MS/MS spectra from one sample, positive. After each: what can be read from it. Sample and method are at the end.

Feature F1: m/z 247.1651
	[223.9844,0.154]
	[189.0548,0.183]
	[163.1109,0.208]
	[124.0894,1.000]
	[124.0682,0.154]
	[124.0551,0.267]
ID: Best ion formula, uncertain: C12H19N6+. A better scan would help confirm this. Much of the strong signal is not assigned to this ion. Elutes at 389 s.

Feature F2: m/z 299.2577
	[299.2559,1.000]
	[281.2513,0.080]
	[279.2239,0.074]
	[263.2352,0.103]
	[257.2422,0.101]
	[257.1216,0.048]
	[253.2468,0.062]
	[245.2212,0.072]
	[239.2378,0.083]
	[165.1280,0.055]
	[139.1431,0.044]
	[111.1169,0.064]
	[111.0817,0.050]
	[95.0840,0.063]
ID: The ion is C18H35O3+. Elutes at 395 s.

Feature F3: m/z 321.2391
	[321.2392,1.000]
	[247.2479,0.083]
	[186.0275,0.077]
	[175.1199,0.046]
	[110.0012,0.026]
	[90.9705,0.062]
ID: The ion is C18H34NaO3+. This ion alone may not settle the call. Elutes at 397 s.

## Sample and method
Sample origin: Staphylococcus epidermidis
Instrument: maXis
Study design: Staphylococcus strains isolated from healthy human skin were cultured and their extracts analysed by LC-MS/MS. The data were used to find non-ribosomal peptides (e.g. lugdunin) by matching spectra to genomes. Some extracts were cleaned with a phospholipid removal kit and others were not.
This injection: extract: methanol; material: bacterial culture supernatant extract; setting: healthy human skin isolate; medium: Tryptic Soy Broth
Dataset: Staphylococcus healthy skin isolates
Accession: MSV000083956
